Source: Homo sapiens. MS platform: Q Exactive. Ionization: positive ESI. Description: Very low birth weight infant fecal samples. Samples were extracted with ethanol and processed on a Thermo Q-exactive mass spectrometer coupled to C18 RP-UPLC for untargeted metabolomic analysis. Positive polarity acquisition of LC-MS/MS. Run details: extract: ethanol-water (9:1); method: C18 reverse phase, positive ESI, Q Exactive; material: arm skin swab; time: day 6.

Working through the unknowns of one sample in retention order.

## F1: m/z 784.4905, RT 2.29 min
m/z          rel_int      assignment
73.065       3.0
87.044       20.7         C4H7O2+
89.060       100.0        C4H9O2+
90.063       3.8
117.091      2.5
131.070      5.3          C6H11O3+
133.086      53.0         C6H13O3+
134.089      3.0
175.097      3.2
177.112      13.5         C8H17O4+
221.139      2.3
Interpretation: Likely HO-PEG17-OH, OCCOCCOCCOCCOCCOCCOCCOCCOCCOCCOCCOCCOCCOCCOCCOCCOCCO (C34H70O18, [M+NH4]+). Class: Organooxygen compounds. (p = 0.87).
Chance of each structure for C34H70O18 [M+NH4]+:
0.87 HO-PEG17-OH, OCCOCCOCCOCCOCCOCCOCCOCCOCCOCCOCCOCCOCCOCCOCCOCCOCCO
0.13 not listed

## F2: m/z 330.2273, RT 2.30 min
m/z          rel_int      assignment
71.050       4.2          C4H7O+
85.065       3.6
93.070       4.0          C7H9+
95.049       4.1          C6H7O+
95.086       4.5          C7H11+
97.065       5.1          C6H9O+
99.044       9.2          C5H7O2+
101.060      4.0
107.086      4.1          C8H11+
109.065      6.2          C7H9O+
111.081      4.1          C7H11O+
121.101      6.2          C9H13+
123.081      7.1          C8H11O+
125.060      6.8          C7H9O2+
125.096      4.3          C8H13O+
127.075      4.0
127.112      4.5          C8H15O+
149.096      5.0          C10H13O+ (C7H19NO4 lost)
151.075      3.9
155.107      4.8          C9H15O2+ (C8H17NO3 lost)
163.112      3.9
167.107      10.8         C10H15O2+ (C7H17NO3 lost)
183.103      3.5
189.127      3.8
191.107      7.8
197.117      4.7          C11H17O3+ (C6H15NO2 lost)
209.117      53.5
210.121      7.0
231.139      5.3          C15H19O2+ (C2H13NO3 lost)
249.149      20.0         C15H21O3+ (C2H11NO2 lost)
267.159      100.0        C15H23O4+ (C2H9NO lost)
268.162      18.9
277.144      4.4
277.180      8.0          C17H25O3+ (2 H2O + NH3 lost)
295.154      3.5
330.228      17.6         precursor
Interpretation: C17H32NO5+; most likely C17H28O5 as [M+NH4]+. No structure assigned. (p = 0.84).
Chance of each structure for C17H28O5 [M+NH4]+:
0.23 Arteether, CCOC1OC2OC3(C)CCC4C(C)CCC(C1C)C24OO3
0.77 not listed

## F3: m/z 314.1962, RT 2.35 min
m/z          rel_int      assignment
71.050       3.7
81.070       3.7
93.070       3.8
95.049       4.4          C6H7O+
95.086       10.1         C7H11+
97.065       3.5
99.044       7.3          C5H7O2+
105.034      13.8         C7H5O+
107.086      4.2          C8H11+
109.065      5.9          C7H9O+
109.101      2.7
111.081      3.8
123.081      4.7          C8H11O+ (C8H17NO4 lost)
125.060      7.7          C7H9O2+ (C9H19NO3 lost)
125.096      5.5          C8H13O+ (C8H15NO4 lost)
127.075      2.8
133.065      2.7
133.101      2.9
135.080      4.1          C9H11O+ (C7H17NO4 lost)
139.075      2.8
141.091      3.0
149.060      100.0        C9H9O2+ (C7H19NO3 lost)
151.039      18.1         C8H7O3+ (C8H21NO2 lost)
151.075      3.0
153.091      3.5
173.133      2.9
181.050      6.5
191.107      2.6
245.070      10.9
261.149      5.1          C16H21O3+ (2 H2O + NH3 lost)
263.080      5.1
269.138      3.1
279.123      2.6
279.159      5.1          C16H23O4+ (H2O + NH3 lost)
297.170      2.7
314.197      8.1          precursor
Interpretation: Best ion formula, uncertain: C16H28NO5+. (p = 0.69)

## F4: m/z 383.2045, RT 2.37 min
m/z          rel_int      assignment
71.050       6.1          C4H7O+
81.070       5.5          C6H9+
83.049       4.7          C5H7O+
85.065       4.8          C5H9O+
89.060       5.9          C4H9O2+
93.070       5.9          C7H9+
95.049       8.6          C6H7O+
95.085       6.0          C7H11+
97.065       6.3          C6H9O+
99.044       21.3         C5H7O2+
105.034      8.0          C7H5O+
107.085      6.3          C8H11+
109.065      9.4          C7H9O+
111.081      5.2          C7H11O+
121.028      5.1          C7H5O2+
123.042      24.6
123.080      6.9          C8H11O+
125.059      4.9          C7H9O2+
125.096      6.5          C8H13O+
127.075      4.9          C7H11O2+
133.086      5.5          C6H13O3+
135.081      6.4          C9H11O+
139.075      5.2          C8H11O2+
140.068      5.5
149.060      21.4         C9H9O2+
149.096      4.8          C10H13O+
165.055      5.7          C9H9O3+
165.091      7.0          C10H13O2+
181.050      10.5         C9H9O4+
181.085      5.3          C10H13O3+
183.101      5.5          C10H15O3+
223.095      4.6
249.148      4.7          C15H21O3+ (C5H10O4 lost)
265.141      4.9
365.193      10.1
383.204      100.0        precursor
Interpretation: Best ion formula, uncertain: C20H31O7+. A better scan would help confirm this. (p = 0.69)

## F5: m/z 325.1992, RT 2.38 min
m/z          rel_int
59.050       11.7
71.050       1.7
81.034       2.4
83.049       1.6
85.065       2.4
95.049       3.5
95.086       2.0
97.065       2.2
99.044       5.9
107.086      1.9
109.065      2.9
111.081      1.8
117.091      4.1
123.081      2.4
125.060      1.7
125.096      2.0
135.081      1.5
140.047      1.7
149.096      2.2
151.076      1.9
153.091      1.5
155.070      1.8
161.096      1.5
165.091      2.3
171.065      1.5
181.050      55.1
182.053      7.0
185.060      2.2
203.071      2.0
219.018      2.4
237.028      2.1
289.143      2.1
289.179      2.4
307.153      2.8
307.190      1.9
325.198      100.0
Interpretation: Candidate ion formulas, none certain: C18H29O5+ (score 0.63, explains 75%). If C18H29O5+: main product ions: 289.179 C18H25O3+, 181.050 C9H9O4+, 165.091 C10H13O2+, 123.081 C8H11O+, 117.091 C6H13O2+, 109.065 C7H9O+, 99.044 C5H7O2+, 95.049 C6H7O+, 85.065 C5H9O+, 81.034 C5H5O+, 59.050 C3H7O+. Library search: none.

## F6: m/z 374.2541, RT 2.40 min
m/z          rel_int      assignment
71.050       20.0         C4H7O+
93.070       15.9         C7H9+
95.049       23.2         C6H7O+
95.085       23.1         C7H11+
97.065       21.8         C6H9O+
99.044       50.2         C5H7O2+
107.086      22.7         C8H11+
109.065      22.3         C7H9O+
109.101      19.5         C8H13+
111.081      17.5         C7H11O+
119.086      15.9         C9H11+
121.101      15.4         C9H13+
123.081      20.0         C8H11O+
125.060      24.1         C7H9O2+
125.096      29.4         C8H13O+
127.076      18.8         C7H11O2+
135.080      15.9         C9H11O+
137.060      23.0         C8H9O2+
149.096      17.8         C10H13O+
151.039      19.0         C8H7O3+
151.075      16.7         C9H11O2+
153.091      24.7         C9H13O2+
155.107      21.1         C9H15O2+
167.107      18.3         C10H15O2+
183.102      18.7         C10H15O3+ (C9H21NO3 lost)
209.117      100.0
210.121      16.7
211.133      18.9         C12H19O3+ (C7H17NO3 lost)
275.164      22.6         C17H23O3+ (C2H13NO3 lost)
293.174      77.5         C17H25O4+ (C2H11NO2 lost)
293.210      20.6         C18H29O3+ (CH7NO3 lost)
311.185      91.4         C17H27O5+ (C2H9NO lost)
312.187      15.5
321.169      16.7
329.196      21.7         C17H29O6+ (C2H7N lost)
374.256      18.0         precursor
Interpretation: C19H36NO6+; most likely C19H32O6 as [M+NH4]+. No structure assigned. (p = 0.86)

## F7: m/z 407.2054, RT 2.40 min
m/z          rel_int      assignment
59.050       8.6          C3H7O+
71.049       2.8          C4H7O+
73.029       2.2          C3H5O2+
81.070       3.2          C6H9+
83.049       3.9          C5H7O+
87.044       2.8          C4H7O2+
89.060       10.5         C4H9O2+
93.070       2.7          C7H9+
95.049       2.5          C6H7O+
95.086       3.0          C7H11+
97.065       4.3          C6H9O+
99.044       4.9          C5H7O2+
101.060      2.6          C5H9O2+
103.076      3.8          C5H11O2+
107.086      3.0          C8H11+
109.065      2.7          C7H9O+
111.081      3.4          C7H11O+
123.080      3.4          C8H11O+
125.060      1.9          C7H9O2+
125.096      3.2          C8H13O+
133.086      5.2          C6H13O3+
141.091      2.7          C8H13O2+
149.096      1.9          C10H13O+
151.075      2.4          C9H11O2+
153.091      3.2          C9H13O2+
163.112      2.7          C11H15O+
165.090      2.5          C10H13O2+
167.070      2.9          C9H11O3+
177.112      2.0          C8H17O4+
181.049      3.1          C9H9O4+
181.123      2.0          C11H17O2+
183.102      2.1          C10H15O3+
251.125      2.2          C12H20NaO4+ (C8H12O3 lost)
345.207      2.2
389.194      7.4          C20H30NaO6+ (H2O lost)
407.205      100.0        precursor
Interpretation: C20H32NaO7+; most likely C20H32O7 as [M+Na]+. No structure assigned. (p = 0.81)

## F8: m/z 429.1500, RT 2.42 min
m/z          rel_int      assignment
59.050       6.6          C3H7O+
81.070       6.4          C6H9+
83.049       7.0          C5H7O+
85.065       6.0          C5H9O+
87.044       6.2          C4H7O2+
89.060       22.9         C4H9O2+
93.070       6.4          C7H9+
95.049       9.1          C6H7O+
95.086       7.8          C7H11+
99.044       23.7         C5H7O2+
107.086      8.4          C8H11+
109.065      14.4         C7H9O+
111.081      5.6          C7H11O+
123.081      12.8         C8H11O+
125.060      7.0          C7H9O2+
125.096      10.5         C8H13O+
127.075      14.6         C7H11O2+
133.086      11.6         C6H13O3+
135.081      8.7          C9H11O+
137.096      5.7          C9H13O+
149.096      7.9          C10H13O+
153.091      11.7         C9H13O2+
165.091      10.8         C10H13O2+
167.107      7.2          C10H15O2+
177.112      6.2          C8H17O4+
183.102      16.0         C10H15O3+
209.118      8.0          C12H17O3+
217.048      5.9          C10H10NaO4+
232.071      100.0        C11H13NaO4+•
233.074      15.2
249.149      5.9          C15H21O3+ (C6H5NaO5 lost)
267.159      5.9          C15H23O4+ (C6H3NaO4 lost)
331.191      12.0
349.201      22.4
367.212      16.8
429.153      73.0         precursor
Interpretation: C21H26NaO8+; most likely C21H26O8 as [M+Na]+. No structure assigned. A better scan would help confirm this. (p = 0.83).
Chance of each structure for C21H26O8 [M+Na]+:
0.13 COc1cc(C(O)C(CO)Oc2c(OC)cc(C=CCO)cc2OC)ccc1O
0.87 not listed

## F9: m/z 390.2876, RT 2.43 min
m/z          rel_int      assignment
57.071       9.1          C4H9+
59.050       23.1         C3H7O+
71.049       8.0          C4H7O+
71.086       15.9         C5H11+
81.070       8.2          C6H9+
85.065       22.7         C5H9O+
95.049       8.2          C6H7O+
95.086       11.3         C7H11+
97.065       9.3          C6H9O+
99.044       29.7         C5H7O2+
107.086      15.4         C8H11+
109.065      12.7         C7H9O+
109.101      8.3          C8H13+
111.081      8.9          C7H11O+
121.101      10.9         C9H13+
123.081      18.0         C8H11O+
125.096      27.9         C8H13O+
127.075      12.4         C7H11O2+
141.091      16.0         C8H13O2+
143.107      20.1         C8H15O2+
149.024      100.0        C8H5O3+
149.096      7.5          C10H13O+
153.091      14.3         C9H13O2+
163.112      13.3         C11H15O+
165.091      8.7          C10H13O2+
167.034      11.4         C8H7O4+
167.107      16.6         C10H15O2+
183.102      9.7          C10H15O3+
209.154      23.5         C13H21O2+ (C7H19NO4 lost)
227.164      13.0         C13H23O3+ (C7H17NO3 lost)
273.185      13.1         C18H25O2+ (C2H15NO4 lost)
291.195      36.8         C18H27O3+ (C2H13NO3 lost)
292.197      7.9
309.205      43.7         C18H29O4+ (C2H11NO2 lost)
310.209      9.7
327.218      14.3         C18H31O5+ (C2H9NO lost)
Interpretation: Best ion formula, uncertain: C20H40NO6+. A better scan would help confirm this. (p = 0.85)

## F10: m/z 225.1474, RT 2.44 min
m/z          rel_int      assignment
71.050       22.7         C4H7O+ (C9H14O2 lost)
81.070       18.1         C6H9+ (C7H12O3 lost)
93.070       25.2         C7H9+ (C6H12O3 lost)
95.049       28.6         C6H7O+ (C7H14O2 lost)
95.086       20.7         C7H11+ (C6H10O3 lost)
97.065       18.4         C6H9O+ (C7H12O2 lost)
99.044       35.2         C5H7O2+ (C8H14O lost)
105.070      20.5         C8H9+ (C5H12O3 lost)
107.049      22.0         C7H7O+ (C6H14O2 lost)
107.086      19.7         C8H11+ (C5H10O3 lost)
109.029      60.0         C6H5O2+ (C7H16O lost)
109.065      30.2         C7H9O+ (C6H12O2 lost)
111.081      26.2         C7H11O+ (C6H10O2 lost)
119.086      22.3         C9H11+ (C4H10O3 lost)
123.081      24.9         C8H11O+ (C5H10O2 lost)
133.101      27.9         C10H13+ (C3H8O3 lost)
135.080      19.5         C9H11O+ (C4H10O2 lost)
137.096      19.2         C9H13O+ (C4H8O2 lost)
145.101      21.1         C11H13+ (C2H8O3 lost)
147.117      19.3         C11H15+ (C2H6O3 lost)
149.096      24.3         C10H13O+ (C3H8O2 lost)
161.096      41.7         C11H13O+ (C2H8O2 lost)
163.076      22.9         C10H11O2+ (C3H10O lost)
163.112      32.5         C11H15O+ (C2H6O2 lost)
165.091      22.7         C10H13O2+ (C3H8O lost)
165.128      20.9         C11H17O+ (C2H4O2 lost)
171.081      20.2
179.107      18.5         C11H15O2+ (C2H6O lost)
189.091      43.0
189.127      19.3         C13H17O+ (2 H2O lost)
191.071      17.7
191.107      100.0        C12H15O2+ (CH6O lost)
207.102      21.7
207.138      71.1         C13H19O2+ (H2O lost)
209.117      39.2         C12H17O3+ (CH4 lost)
225.147      77.8         precursor
Interpretation: Best ion formula, uncertain: C13H21O3+. (p = 0.63)

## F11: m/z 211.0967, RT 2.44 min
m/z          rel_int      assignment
105.034      67.4         C7H5O+ (C4H10O3 lost)
106.037      5.5
149.060      100.0        C9H9O2+ (C2H6O2 lost)
150.063      11.1
Interpretation: Tentatively 2-(2-Hydroxyethoxy)ethyl benzoate, O=C(OCCOCCO)c1ccccc1 or a related isomer (C11H14O4, [M+H]+). Class: Benzene and substituted derivatives. (p = 0.52).
Chance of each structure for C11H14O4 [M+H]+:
0.44 2-(2-Hydroxyethoxy)ethyl benzoate, O=C(OCCOCCO)c1ccccc1
0.56 not listed

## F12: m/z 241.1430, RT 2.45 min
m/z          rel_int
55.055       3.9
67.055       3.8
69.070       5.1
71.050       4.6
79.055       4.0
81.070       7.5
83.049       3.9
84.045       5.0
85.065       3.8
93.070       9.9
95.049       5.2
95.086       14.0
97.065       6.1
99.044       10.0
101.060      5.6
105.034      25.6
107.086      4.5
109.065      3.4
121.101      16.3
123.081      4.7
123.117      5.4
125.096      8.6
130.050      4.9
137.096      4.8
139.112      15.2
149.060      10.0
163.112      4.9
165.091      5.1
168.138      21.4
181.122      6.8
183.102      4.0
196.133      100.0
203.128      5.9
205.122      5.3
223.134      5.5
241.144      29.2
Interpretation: Best ion formula, uncertain: C13H21O4+. Much of the strong signal is not assigned to this ion.

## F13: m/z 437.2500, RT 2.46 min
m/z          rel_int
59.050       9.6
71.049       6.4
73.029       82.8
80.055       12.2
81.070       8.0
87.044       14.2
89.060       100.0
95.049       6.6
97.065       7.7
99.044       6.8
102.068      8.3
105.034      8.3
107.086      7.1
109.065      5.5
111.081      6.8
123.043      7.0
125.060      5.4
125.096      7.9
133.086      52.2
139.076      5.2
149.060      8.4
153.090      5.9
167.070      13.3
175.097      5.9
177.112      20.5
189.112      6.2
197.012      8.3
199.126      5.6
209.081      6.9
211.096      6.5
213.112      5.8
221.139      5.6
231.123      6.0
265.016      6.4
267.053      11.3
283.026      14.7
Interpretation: Small ions: 109.065 C7H9O+, 107.086 C8H11+, 89.060 C4H9O2+, 87.044 C4H7O2+, 81.070 C6H9+, 73.029 C3H5O2+, 59.050 C3H7O+. No confident formula. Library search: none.

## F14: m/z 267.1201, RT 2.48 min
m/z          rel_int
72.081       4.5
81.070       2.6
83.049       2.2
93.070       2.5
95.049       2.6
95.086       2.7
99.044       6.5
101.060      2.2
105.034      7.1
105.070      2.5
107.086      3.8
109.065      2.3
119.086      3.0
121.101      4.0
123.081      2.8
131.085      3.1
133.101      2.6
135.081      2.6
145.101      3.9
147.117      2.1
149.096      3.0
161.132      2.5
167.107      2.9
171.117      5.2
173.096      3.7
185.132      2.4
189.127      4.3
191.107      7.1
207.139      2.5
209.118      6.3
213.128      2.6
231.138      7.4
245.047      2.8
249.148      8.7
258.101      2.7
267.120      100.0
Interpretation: Small ions: 131.085 C10H11+, 121.101 C9H13+, 107.086 C8H11+, 105.070 C8H9+, 95.086 C7H11+, 93.070 C7H9+, 81.070 C6H9+, 72.081 C4H10N+. No confident formula. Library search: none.

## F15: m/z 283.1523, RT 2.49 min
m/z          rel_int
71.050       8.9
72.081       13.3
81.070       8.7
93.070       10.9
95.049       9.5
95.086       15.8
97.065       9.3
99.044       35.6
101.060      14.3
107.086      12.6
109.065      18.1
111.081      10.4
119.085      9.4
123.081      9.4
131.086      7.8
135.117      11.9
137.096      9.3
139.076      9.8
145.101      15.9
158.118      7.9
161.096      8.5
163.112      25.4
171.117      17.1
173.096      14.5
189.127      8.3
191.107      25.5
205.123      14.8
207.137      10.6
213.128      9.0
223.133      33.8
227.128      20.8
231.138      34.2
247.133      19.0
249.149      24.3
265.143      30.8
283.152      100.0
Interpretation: Small ions: 171.117 C13H15+, 158.118 C8H16NO2+, 145.101 C11H13+, 135.117 C10H15+, 131.086 C10H11+, 119.085 C9H11+, 107.086 C8H11+, 95.086 C7H11+, 93.070 C7H9+, 81.070 C6H9+, 72.081 C4H10N+, 71.050 C4H7O+. No confident formula. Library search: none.

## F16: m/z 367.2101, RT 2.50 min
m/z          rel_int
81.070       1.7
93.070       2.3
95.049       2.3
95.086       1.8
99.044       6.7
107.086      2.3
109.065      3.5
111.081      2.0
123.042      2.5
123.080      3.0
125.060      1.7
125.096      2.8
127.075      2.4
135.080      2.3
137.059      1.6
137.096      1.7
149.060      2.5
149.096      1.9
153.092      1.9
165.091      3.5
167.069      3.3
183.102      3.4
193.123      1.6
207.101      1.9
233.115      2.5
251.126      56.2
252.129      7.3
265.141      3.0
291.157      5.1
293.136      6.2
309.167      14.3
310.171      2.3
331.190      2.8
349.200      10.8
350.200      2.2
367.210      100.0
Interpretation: Probably not a sample metabolite as such: magnesium adduct ion, MgC16H36O5Cl+. (p = 0.67)
